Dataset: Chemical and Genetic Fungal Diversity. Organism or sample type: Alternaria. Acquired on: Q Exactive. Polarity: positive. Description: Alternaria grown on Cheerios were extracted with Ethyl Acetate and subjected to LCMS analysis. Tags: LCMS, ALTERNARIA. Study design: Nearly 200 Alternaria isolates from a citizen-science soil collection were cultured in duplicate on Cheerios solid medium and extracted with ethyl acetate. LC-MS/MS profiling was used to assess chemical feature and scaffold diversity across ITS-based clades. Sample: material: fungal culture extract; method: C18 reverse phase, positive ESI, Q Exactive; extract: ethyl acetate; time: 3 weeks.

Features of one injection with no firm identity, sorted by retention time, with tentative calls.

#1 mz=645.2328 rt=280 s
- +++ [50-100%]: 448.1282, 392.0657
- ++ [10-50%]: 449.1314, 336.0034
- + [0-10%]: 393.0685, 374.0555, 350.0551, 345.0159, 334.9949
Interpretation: Tentative composition C33H39O13+. The selected precursor is its M+2 isotope peak.

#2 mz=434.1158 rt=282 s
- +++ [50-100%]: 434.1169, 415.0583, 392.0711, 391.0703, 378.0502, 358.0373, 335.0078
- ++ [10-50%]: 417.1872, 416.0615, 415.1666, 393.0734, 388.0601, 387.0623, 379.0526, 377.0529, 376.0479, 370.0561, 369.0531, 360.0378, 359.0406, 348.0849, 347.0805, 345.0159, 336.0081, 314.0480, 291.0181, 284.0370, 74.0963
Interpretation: By mass alone: 74.0963 C4H12N+. No formula scored well. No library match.

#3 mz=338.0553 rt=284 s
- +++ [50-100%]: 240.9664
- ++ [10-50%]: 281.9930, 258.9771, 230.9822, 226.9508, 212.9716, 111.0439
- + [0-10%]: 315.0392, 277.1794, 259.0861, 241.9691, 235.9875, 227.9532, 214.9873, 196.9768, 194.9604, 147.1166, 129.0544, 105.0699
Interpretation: Likely inorganic or metal-containing ion.

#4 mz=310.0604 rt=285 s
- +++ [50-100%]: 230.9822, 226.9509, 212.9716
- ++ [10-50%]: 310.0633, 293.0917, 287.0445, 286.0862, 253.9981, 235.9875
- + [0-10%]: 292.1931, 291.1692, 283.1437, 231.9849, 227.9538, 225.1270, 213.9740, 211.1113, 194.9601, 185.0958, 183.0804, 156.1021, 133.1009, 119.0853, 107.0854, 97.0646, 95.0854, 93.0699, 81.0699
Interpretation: Likely inorganic or metal-containing ion. This scan alone may not settle the call.

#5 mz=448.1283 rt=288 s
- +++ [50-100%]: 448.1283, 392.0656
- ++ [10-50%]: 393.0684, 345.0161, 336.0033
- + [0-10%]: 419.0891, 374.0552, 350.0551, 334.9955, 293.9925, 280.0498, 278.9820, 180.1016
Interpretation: Likely metal adduct ion.

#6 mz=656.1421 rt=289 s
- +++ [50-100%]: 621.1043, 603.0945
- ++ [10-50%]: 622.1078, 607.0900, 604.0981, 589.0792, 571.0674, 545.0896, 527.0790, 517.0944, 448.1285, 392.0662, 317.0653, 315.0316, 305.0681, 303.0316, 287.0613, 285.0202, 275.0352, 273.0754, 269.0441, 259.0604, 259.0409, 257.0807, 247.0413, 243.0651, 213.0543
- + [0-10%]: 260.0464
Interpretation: Losses from the precursor: H2O + NH3 to 621.1043. Main product ions: 621.1043 C31H25O12S+, 603.0945 C31H23O11S+. Tentative composition C31H30NO13S+.

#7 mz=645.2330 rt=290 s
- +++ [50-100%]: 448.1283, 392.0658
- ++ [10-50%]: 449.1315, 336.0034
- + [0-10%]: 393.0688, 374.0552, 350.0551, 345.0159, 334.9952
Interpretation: Tentative composition C33H39O13+. The selected precursor is its M+2 isotope peak.

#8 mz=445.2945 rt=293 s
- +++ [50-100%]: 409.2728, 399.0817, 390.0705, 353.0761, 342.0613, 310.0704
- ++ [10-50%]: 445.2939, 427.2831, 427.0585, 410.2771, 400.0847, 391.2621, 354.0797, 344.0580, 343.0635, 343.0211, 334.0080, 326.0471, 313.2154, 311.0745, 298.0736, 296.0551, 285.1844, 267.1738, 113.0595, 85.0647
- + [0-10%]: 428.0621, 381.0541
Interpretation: Losses from the precursor: H2O to 427.2831, 2 H2O to 409.2728, 3 H2O to 391.2621. Fragment formulas: 427.2831 C27H39O4+, 409.2728 C27H37O3+. C27H41O5+; most likely C27H40O5 as [M+H]+. No structure assigned. Some main peaks are unassigned, so the spectrum may be mixed.
